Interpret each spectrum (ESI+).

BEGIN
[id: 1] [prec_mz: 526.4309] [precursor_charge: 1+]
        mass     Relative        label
     57.0701         0.35      C4H9+
     71.0855         0.39     C5H11+
     85.1011         0.25     C6H13+
     87.0440         0.04    C4H7O2+
     89.0596         1.00
     99.1167         0.05     C7H15+
    117.0908         0.05   C6H13O2+
    133.0858         0.70
    177.1119         0.23
    221.1382         0.05
    271.2628         0.04  C17H35O2+
    315.2890         0.04
    327.2009         0.23 C14H31O8+ loss of C13H29N
    509.4044         0.23 C27H57O8+ loss of NH3
END
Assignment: Tentatively CCCCCCCCCCCCCOCCOCCOCCOCCOCCOCCOCCO or a related isomer (C27H56O8, [M+NH4]+). Class: Organooxygen compounds. (p = 0.68). Eluted at 7.4 min.
Candidates for C27H56O8 [M+NH4]+, with the chance of each: 0.68 CCCCCCCCCCCCCOCCOCCOCCOCCOCCOCCOCCO; 0.04 CC(C)CCCCCCCCCCOCCOCCOCCOCCOCCOCCOCCO; 0.28 other

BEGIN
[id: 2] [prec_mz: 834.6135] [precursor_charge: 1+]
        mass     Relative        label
     59.0494         0.05     C3H7O+
     71.0855         0.21     C5H11+
     73.0284         0.04    C3H5O2+
     73.0648         0.07     C4H9O+
     85.1011         0.15     C6H13+
     87.0440         0.18    C4H7O2+
     89.0596         1.00    C4H9O2+
    117.0909         0.08   C6H13O2+
    130.0862         0.08
    131.0701         0.05   C6H11O3+
    133.0858         0.66   C6H13O3+
    177.1120         0.22   C8H17O4+
    221.1381         0.05  C10H21O5+
END
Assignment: Tentatively CCCCCCCCCCCCCOCCOCCOCCOCCOCCOCCOCCOCCOCCOCCOCCOCCOCCOCCO or a related isomer (C41H84O15, [M+NH4]+). (p = 0.51). Eluted at 7.4 min.
Candidates for C41H84O15 [M+NH4]+, with the chance of each: 0.37 CCCCCCCCCCCCCOCCOCCOCCOCCOCCOCCOCCOCCOCCOCCOCCOCCOCCOCCO; 0.05 CC(C)CCCCCCCCCCOCCOCCOCCOCCOCCOCCOCCOCCOCCOCCOCCOCCOCCOCCO; 0.58 other

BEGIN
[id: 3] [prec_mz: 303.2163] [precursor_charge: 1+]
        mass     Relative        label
     57.0701         0.11      C4H9+
     71.0128         0.11    C3H3O2+
     89.0233         1.00    C3H5O3+
    113.0596         0.63 C6H9O2+ loss of C10H22O3
    145.0858         0.39 C7H13O3+ loss of C9H18O2
END
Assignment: [M+H]+ of C16H30O5; best candidate, uncertain: dibutyl 2-butoxybutanedioate, CCCCOC(=O)CC(OCCCC)C(=O)OCCCC. (p = 0.57). Eluted at 7.4 min.
Candidates for C16H30O5 [M+H]+, with the chance of each: 0.57 dibutyl 2-butoxybutanedioate, CCCCOC(=O)CC(OCCCC)C(=O)OCCCC; 0.09 bis(2-methylpropyl) 2-(2-methylpropoxy)butanedioate, CC(C)COC(=O)CC(OCC(C)C)C(=O)OCC(C)C; 0.34 other

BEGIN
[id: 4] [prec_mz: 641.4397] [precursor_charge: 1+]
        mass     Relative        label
     57.0702         0.38      C4H9+
     59.0494         0.23     C3H7O+
     71.0855         0.46     C5H11+
     85.1011         0.22     C6H13+
     89.0597         1.00
     95.0855         0.35     C7H11+
    107.0855         0.31     C8H11+
    109.1011         0.32     C8H13+
    133.0859         0.59
    137.1325         0.33    C10H17+
    155.1429         0.41   C10H19O+
    229.1586         0.22   C16H21O+
    241.1586         0.21   C17H21O+
    253.1949         0.27    C19H25+
    435.3255         0.45  C30H43O2+
    453.3363         0.43 C30H45O3+ loss of C9H16O4
    623.4296         0.42 C39H59O6+ loss of H2O
    641.4474         0.39  precursor
END
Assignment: Ion formula probably C39H61O7+. This scan alone may not settle the call. (p = 0.82). Eluted at 7.4 min.

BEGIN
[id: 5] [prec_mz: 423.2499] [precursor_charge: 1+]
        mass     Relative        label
    152.9946         0.13   C3H6O5P+
    162.9789         0.18   C4H4O5P+
    180.9894         1.00   C4H6O6P+
    199.0001         0.06   C4H8O7P+
    222.0160         0.06
    237.0520         0.16 C8H14O6P+ loss of C12H26O
    293.1146         0.06 C12H22O6P+ loss of C8H18O
    311.1250         0.06 C12H24O7P+ loss of C8H16
END
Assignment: [M+H]+ of C20H39O7P, probably dibutyl 2-dibutoxyphosphorylbutanedioate, CCCCOC(=O)CC(C(=O)OCCCC)P(=O)(OCCCC)OCCCC. (p = 0.75). Eluted at 7.4 min.
Candidates for C20H39O7P [M+H]+, with the chance of each: 0.75 dibutyl 2-dibutoxyphosphorylbutanedioate, CCCCOC(=O)CC(C(=O)OCCCC)P(=O)(OCCCC)OCCCC; 0.25 other

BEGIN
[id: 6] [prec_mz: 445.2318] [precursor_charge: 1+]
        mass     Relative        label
    177.0284         0.03 C4H11NaO4P+
    179.0677         0.12 C8H12NaO3+
    180.0712         0.01
    231.0388         0.01 C7H13NaO5P+
    259.0338         0.12 C8H13NaO6P+ loss of C12H26O
    277.0447         0.01 C8H15NaO7P+ loss of C12H24
    287.1014         0.04 C11H21NaO5P+ loss of C9H18O2
    289.1175         0.01 C11H23NaO5P+ loss of C9H16O2
    315.0963         0.15 C12H21NaO6P+ loss of C8H18O
    316.0998         0.01
    333.1067         0.05 C12H23NaO7P+ loss of C8H16
    343.1639         0.05 C15H29NaO5P+ loss of C5H10O2
    345.1801         0.01 C15H31NaO5P+ loss of C5H8O2
    371.1591         0.04 C16H29NaO6P+ loss of C4H10O
    389.1694         0.16 C16H31NaO7P+ loss of C4H8
    390.1728         0.02
    445.2321         1.00  precursor
END
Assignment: [M+Na]+ of C20H39O7P; best candidate, uncertain: dibutyl 2-dibutoxyphosphorylbutanedioate, CCCCOC(=O)CC(C(=O)OCCCC)P(=O)(OCCCC)OCCCC. Class: Organic phosphonic acids and derivatives. (p = 0.54). Eluted at 7.4 min.
Candidates for C20H39O7P [M+Na]+, with the chance of each: 0.54 dibutyl 2-dibutoxyphosphorylbutanedioate, CCCCOC(=O)CC(C(=O)OCCCC)P(=O)(OCCCC)OCCCC; 0.06 CC(C)COC(=O)CC(C(=O)OCC(C)C)P(=O)(OCC(C)C)OCC(C)C (in silico); 0.40 other

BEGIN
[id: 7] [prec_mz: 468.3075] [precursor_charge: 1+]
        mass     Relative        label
     57.0701         0.07      C4H9+
     71.0856         0.05     C5H11+
     89.0596         0.11    C4H9O2+
     95.0854         0.04     C7H11+
    109.1012         0.05     C8H13+
    133.0859         0.06   C6H13O3+
    152.9946         0.07   C3H6O5P+
    162.9789         0.11   C4H4O5P+
    180.9895         1.00   C4H6O6P+
    199.0000         0.05   C4H8O7P+
    222.0161         0.12
    237.0521         0.21  C8H14O6P+
    293.1145         0.11
    311.1251         0.07 C12H24O7P+ loss of C10H23N
    349.1769         0.06
    367.1873         0.09 C16H32O7P+ loss of C6H15N
    423.2502         0.12 C20H40O7P+ loss of C2H7N
END
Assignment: Likely formula C22H43O7P ([M+NH4]+, ion C22H47NO7P+). (p = 0.72). Eluted at 7.4 min.

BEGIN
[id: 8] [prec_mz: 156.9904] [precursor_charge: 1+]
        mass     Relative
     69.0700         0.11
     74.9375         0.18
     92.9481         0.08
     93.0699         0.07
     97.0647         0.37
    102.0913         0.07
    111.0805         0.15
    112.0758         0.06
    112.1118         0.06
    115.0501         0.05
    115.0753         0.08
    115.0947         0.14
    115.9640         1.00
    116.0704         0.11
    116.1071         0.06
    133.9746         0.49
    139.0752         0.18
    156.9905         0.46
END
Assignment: Likely inorganic or metal-containing ion. This scan alone may not settle the call. (p = 0.78). Eluted at 7.5 min.

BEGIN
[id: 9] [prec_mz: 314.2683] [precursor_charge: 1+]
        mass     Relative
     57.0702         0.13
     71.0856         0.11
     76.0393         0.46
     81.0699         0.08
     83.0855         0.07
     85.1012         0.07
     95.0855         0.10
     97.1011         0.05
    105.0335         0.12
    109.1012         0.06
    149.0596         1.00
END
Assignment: Likely N-palmitoylglycine, CCCCCCCCCCCCCCCC(=O)NCC(=O)O or a close isomer (C18H35NO3, [M+H]+). Eluted at 7.5 min.

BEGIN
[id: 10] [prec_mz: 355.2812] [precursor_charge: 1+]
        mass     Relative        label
     57.0701         0.04      C4H9+
     67.0543         0.02      C5H7+
     69.0699         0.02      C5H9+
     71.0855         0.03     C5H11+
     76.0393         0.18
     81.0698         0.03      C6H9+
     83.0855         0.03     C6H11+
     85.1012         0.02     C6H13+
     95.0855         0.04     C7H11+
     97.1010         0.02     C7H13+
    109.1011         0.03     C8H13+
    123.1168         0.01     C9H15+
    239.2373         0.01 C16H31O+ loss of C3H9NaO3
    308.8994         0.05
    309.8997         0.01
    314.2685         0.03
    331.9156         0.01
    355.2816         1.00  precursor
END
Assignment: Ion formula probably C19H40NaO4+. This scan alone may not settle the call. (p = 0.71). Eluted at 7.5 min.

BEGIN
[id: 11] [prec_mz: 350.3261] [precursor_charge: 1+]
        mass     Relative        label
     57.0702         0.45      C4H9+
     71.0856         0.44     C5H11+
     81.0699         0.06      C6H9+
     85.1012         0.27     C6H13+
     89.0597         0.87
     95.0855         0.06     C7H11+
     99.1170         0.05     C7H15+
    107.0704         0.06   C4H11O3+
    130.0861         0.06
    133.0859         0.23
    151.0964         1.00 C6H15O4+ loss of C13H29N
    152.0997         0.05
    180.9896         0.06
    333.3022         0.26
END
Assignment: Tentatively 2-[2-(2-tridecoxyethoxy)ethoxy]ethanol, CCCCCCCCCCCCCOCCOCCOCCO or a related isomer (C19H40O4, [M+NH4]+). (p = 0.58). Eluted at 7.5 min.
Candidates for C19H40O4 [M+NH4]+, with the chance of each: 0.58 2-[2-(2-tridecoxyethoxy)ethoxy]ethanol, CCCCCCCCCCCCCOCCOCCOCCO; 0.07 2-[2-[2-(11-methyldodecoxy)ethoxy]ethoxy]ethanol, CC(C)CCCCCCCCCCOCCOCCOCCO; 0.35 other

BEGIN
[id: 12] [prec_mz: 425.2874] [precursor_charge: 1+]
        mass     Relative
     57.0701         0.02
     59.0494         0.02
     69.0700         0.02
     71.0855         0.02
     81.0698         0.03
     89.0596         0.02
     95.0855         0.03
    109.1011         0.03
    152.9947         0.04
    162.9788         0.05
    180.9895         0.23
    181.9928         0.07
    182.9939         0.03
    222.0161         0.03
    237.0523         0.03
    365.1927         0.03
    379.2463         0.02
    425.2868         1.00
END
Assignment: Ion formula C22H42NaO6+; adduct and structure open. Another ion of the same compound would help confirm this. Eluted at 7.5 min.

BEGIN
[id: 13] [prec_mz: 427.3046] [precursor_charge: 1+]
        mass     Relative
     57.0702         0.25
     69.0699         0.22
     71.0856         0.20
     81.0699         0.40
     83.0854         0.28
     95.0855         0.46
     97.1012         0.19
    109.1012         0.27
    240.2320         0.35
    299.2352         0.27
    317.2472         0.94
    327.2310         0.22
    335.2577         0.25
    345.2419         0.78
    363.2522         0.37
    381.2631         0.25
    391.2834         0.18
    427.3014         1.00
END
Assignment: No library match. Ranked ion formulas (unconfirmed): C24H43O6+ 0.60. If right, neutral C24H42O6, [M+H]+. Under C24H43O6+: peaks explained: 391.2834 C24H39O4+, 381.2631 C22H37O5+, 363.2522 C22H35O4+, 345.2419 C22H33O3+, 335.2577 C21H35O3+, 327.2310 C22H31O2+, 317.2472 C21H33O2+, 109.1012 C8H13+, 97.1012 C7H13+, 95.0855 C7H11+, 83.0854 C6H11+, 81.0699 C6H9+, 71.0856 C5H11+, 69.0699 C5H9+, 57.0702 C4H9+. Mass differences fit 2 H2O to 391.2834, C2H6O to 381.2631. Eluted at 7.5 min.

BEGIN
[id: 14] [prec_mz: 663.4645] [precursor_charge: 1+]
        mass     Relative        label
     57.0701         0.02      C4H9+
     59.0494         0.09     C3H7O+
     73.0284         0.02    C3H5O2+
     81.0699         0.02      C6H9+
     83.0855         0.01     C6H11+
     87.0440         0.03    C4H7O2+
     89.0596         0.11    C4H9O2+
     95.0853         0.02     C7H11+
    100.0756         0.03
    101.0599         0.02    C5H9O2+
    103.0754         0.02   C5H11O2+
    107.0855         0.02     C8H11+
    109.1010         0.02     C8H13+
    125.0962         0.02    C8H13O+
    133.0860         0.05   C6H13O3+
    151.0849         0.01
    167.1066         0.02  C10H15O2+
    663.4684         1.00  precursor
END
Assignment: Ion formula probably C33H68NaO11+. Another ion of the same compound would help confirm this. (p = 0.54). Eluted at 7.6 min.

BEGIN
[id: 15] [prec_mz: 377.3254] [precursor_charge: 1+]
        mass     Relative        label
     57.0701         0.27      C4H9+
     71.0855         0.29     C5H11+
     85.1011         0.19     C6H13+
     89.0596         1.00
    107.0702         0.09   C4H11O3+
    130.0863         0.07
    133.0858         0.45
    151.0963         0.08   C6H15O4+
    177.1119         0.09
    195.1226         0.55 C8H19O5+ loss of C13H26
    377.3260         0.07  precursor
END
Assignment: Tentatively 2-[2-[2-(2-tridecoxyethoxy)ethoxy]ethoxy]ethanol, CCCCCCCCCCCCCOCCOCCOCCOCCO or a related isomer (C21H44O5, [M+H]+). (p = 0.58). Eluted at 7.6 min.
Candidates for C21H44O5 [M+H]+, with the chance of each: 0.58 2-[2-[2-(2-tridecoxyethoxy)ethoxy]ethoxy]ethanol, CCCCCCCCCCCCCOCCOCCOCCOCCO; 0.42 other

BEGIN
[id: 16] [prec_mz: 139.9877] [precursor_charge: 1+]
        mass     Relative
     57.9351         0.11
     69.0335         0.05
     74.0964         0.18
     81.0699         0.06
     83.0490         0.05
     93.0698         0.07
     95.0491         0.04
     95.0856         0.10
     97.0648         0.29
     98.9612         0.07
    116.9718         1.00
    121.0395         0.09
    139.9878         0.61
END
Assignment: Likely inorganic or metal-containing ion. This scan alone may not settle the call. (p = 0.78). Eluted at 7.6 min.

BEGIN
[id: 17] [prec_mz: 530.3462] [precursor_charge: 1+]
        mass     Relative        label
     57.0702         0.07      C4H9+
     73.0284         0.08    C3H5O2+
     81.0698         0.17      C6H9+
     85.0647         0.10     C5H9O+
     89.0596         0.08
     95.0854         0.07     C7H11+
     99.0804         0.08    C6H11O+
    111.0803         0.07    C7H11O+
    133.1011         1.00    C10H13+
    134.1045         0.07
    149.0959         0.21   C10H13O+
    153.0907         0.11   C9H13O2+
    171.1014         0.22   C9H15O3+
    189.1120         0.23   C9H17O4+
    189.1636         0.06    C14H21+
    191.1793         0.14    C14H23+
    451.3209         0.08 C30H43O3+ loss of CH5NO3
    530.3428         0.18  precursor
END
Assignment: Likely formula C31H44O6 ([M+NH4]+, ion C31H48NO6+). (p = 0.85). Eluted at 7.6 min.

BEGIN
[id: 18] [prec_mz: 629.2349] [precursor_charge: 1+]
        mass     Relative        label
     57.0702         0.07      C4H9+
     59.0494         0.14     C3H7O+
     71.0856         0.08     C5H11+
     73.0284         0.06    C3H5O2+
     83.0854         0.03     C6H11+
     85.1011         0.05     C6H13+
     87.0441         0.07    C4H7O2+
     89.0596         0.30
     95.0855         0.03     C7H11+
    100.0756         0.04
    117.0910         0.04   C6H13O2+
    133.0859         0.16
    177.1121         0.08
    261.1096         0.43 C13H18NaO4+
    409.1253         0.19 C21H22NaO7+
    507.1986         0.08 C27H32NaO8+ loss of C7H6O2
    541.3011         0.03
    629.2355         1.00  precursor
END
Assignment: Likely formula C34H38O10 ([M+Na]+, ion C34H38NaO10+). This scan alone may not settle the call. (p = 0.75). Eluted at 7.7 min.

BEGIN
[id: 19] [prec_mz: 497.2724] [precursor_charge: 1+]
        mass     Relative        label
     57.0702         0.13      C4H9+
     59.0494         0.07     C3H7O+
     69.0698         0.04      C5H9+
     71.0855         0.14     C5H11+
     81.0698         0.05      C6H9+
     83.0855         0.04     C6H11+
     85.1012         0.08     C6H13+
     87.0440         0.06    C4H7O2+
     89.0596         0.27    C4H9O2+
     95.0854         0.05     C7H11+
     97.1011         0.05     C7H13+
    103.0389         0.10    C4H7O3+
    133.0859         0.16   C6H13O3+
    177.1122         0.06   C8H17O4+
    283.1748         0.05  C12H27O7+
    441.2091         0.06 C20H34NaO9+ loss of C4H8
    479.3987         0.05
    497.2722         1.00  precursor
END
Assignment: Likely formula C24H42O9 ([M+Na]+, ion C24H42NaO9+). This scan alone may not settle the call. (p = 0.84). Eluted at 7.7 min.

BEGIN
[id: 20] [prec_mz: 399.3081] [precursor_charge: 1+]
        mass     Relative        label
     55.0546         0.01      C4H7+
     57.0701         0.02      C4H9+
     67.0543         0.01      C5H7+
     69.0698         0.01      C5H9+
     71.0854         0.01     C5H11+
     81.0699         0.01      C6H9+
     83.0854         0.02     C6H11+
     85.1010         0.01     C6H13+
     95.0854         0.02     C7H11+
     97.1013         0.01     C7H13+
    109.1011         0.02     C8H13+
    123.1168         0.01     C9H15+
    125.0962         0.01    C8H13O+
    199.0730         0.01
    253.2512         0.01
    311.2940         0.15 C20H39O2+ loss of CH5NaO3
    372.2095         0.01
    399.3078         1.00  precursor
END
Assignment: Ion formula probably C21H44NaO5+. This scan alone may not settle the call. (p = 0.71). Eluted at 7.7 min.

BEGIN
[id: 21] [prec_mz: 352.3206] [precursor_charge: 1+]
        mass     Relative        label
     57.0701         0.26      C4H9+
     67.0543         0.40      C5H7+
     69.0699         0.26      C5H9+
     71.0856         0.25     C5H11+
     81.0699         0.79      C6H9+
     83.0854         0.24     C6H11+
     95.0855         0.79     C7H11+
     97.1012         0.23     C7H13+
    107.0855         0.12     C8H11+
    109.1012         0.49     C8H13+
    121.1011         0.17     C9H13+
    123.1167         0.32     C9H15+
    135.1168         0.16    C10H15+
    137.1324         0.18    C10H17+
    317.2838         0.15 C22H37O+ loss of H2O + NH3
    335.2941         1.00 C22H39O2+ loss of NH3
    336.2975         0.15
    352.3213         0.34  precursor
END
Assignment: A weak lead: FA 22:3, C22H38O2, [M+NH4]+. (p = 0.54). Eluted at 7.7 min.

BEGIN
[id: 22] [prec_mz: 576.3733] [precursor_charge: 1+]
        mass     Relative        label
     57.0702         0.23      C4H9+
     59.0494         0.79     C3H7O+
     71.0855         0.20     C5H11+
     81.0698         0.16      C6H9+
     87.0441         0.20    C4H7O2+
     89.0597         0.69    C4H9O2+
     95.0855         0.22     C7H11+
    101.0598         0.26    C5H9O2+
    109.1010         0.16     C8H13+
    111.0441         0.35    C6H7O2+
    129.0182         0.17    C5H5O4+
    129.0544         0.28    C6H9O3+
    133.0861         0.17   C6H13O3+
    185.0808         0.61   C9H13O4+
    203.0914         0.18   C9H15O5+
    285.2422         0.36  C17H33O3+
    331.1381         0.20  C15H23O8+
    413.2890         1.00 C23H41O6+ loss of C6H13NO4
END
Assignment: Ion formula probably C29H54NO10+. Eluted at 7.7 min.

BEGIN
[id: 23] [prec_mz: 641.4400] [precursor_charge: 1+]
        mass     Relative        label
     57.0702         0.45      C4H9+
     59.0494         0.70     C3H7O+
     71.0856         0.41     C5H11+
     73.0285         0.49    C3H5O2+
     81.0699         0.99      C6H9+
     87.0440         0.43    C4H7O2+
     89.0596         0.84
     95.0855         0.96     C7H11+
    107.0855         0.65     C8H11+
    109.1011         0.94     C8H13+
    121.1010         0.49     C9H13+
    133.0859         0.46
    137.1326         0.40    C10H17+
    435.3259         0.73  C30H43O2+
    453.3362         0.85 C30H45O3+ loss of C9H16O4
    455.2791         0.40 C28H39O5+ loss of C11H22O2
    623.4309         0.86 C39H59O6+ loss of H2O
    641.4404         1.00  precursor
END
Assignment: Ion formula probably C39H61O7+. (p = 0.87). Eluted at 7.8 min.

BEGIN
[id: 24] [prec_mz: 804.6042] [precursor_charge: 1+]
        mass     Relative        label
     59.0494         0.09     C3H7O+
     87.0440         0.16    C4H7O2+
     89.0596         1.00    C4H9O2+
    130.0863         0.08
    131.0704         0.05   C6H11O3+
    133.0859         0.68   C6H13O3+
    177.1121         0.22   C8H17O4+
    221.1386         0.04  C10H21O5+
    591.3588         0.11 C26H55O14+
END
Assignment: Ion formula probably C40H86NO14+. Class: Organooxygen compounds. (p = 0.50). Eluted at 7.8 min.
Candidates for C40H82O14 [M+NH4]+, with the chance of each: 0.42 CCCCCCCCCCCCCCOCCOCCOCCOCCOCCOCCOCCOCCOCCOCCOCCOCCOCCO; 0.58 other

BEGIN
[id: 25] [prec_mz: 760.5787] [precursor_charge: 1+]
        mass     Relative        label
     57.0701         0.06      C4H9+
     59.0494         0.17     C3H7O+
     71.0856         0.05     C5H11+
     87.0440         0.17    C4H7O2+
     89.0597         1.00    C4H9O2+
    101.0597         0.43    C5H9O2+
    130.0862         0.08
    131.0703         0.06   C6H11O3+
    133.0859         0.68   C6H13O3+
    177.1121         0.22   C8H17O4+
    221.1382         0.05  C10H21O5+
    547.3329         0.14 C24H51O13+
END
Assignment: Likely formula C38H78O13 ([M+NH4]+, ion C38H82NO13+). This scan alone may not settle the call. (p = 0.89). Eluted at 7.8 min.
Candidates for C38H78O13 [M+NH4]+, with the chance of each: 0.30 CCCCCCCCCCCCCCOCCOCCOCCOCCOCCOCCOCCOCCOCCOCCOCCOCCO; 0.70 other

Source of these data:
Source given for the study: built environment
Instrument: Q Exactive
Preparation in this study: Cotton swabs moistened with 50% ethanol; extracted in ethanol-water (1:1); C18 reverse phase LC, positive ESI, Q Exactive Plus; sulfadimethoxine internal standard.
Surface location: 2nd floor west lounge
Material: whiteboard surface swab
Setting: research building
Method: C18 positive ESI Q Exactive Plus
Extract: 50% ethanol
Data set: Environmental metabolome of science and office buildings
Keywords: built environment
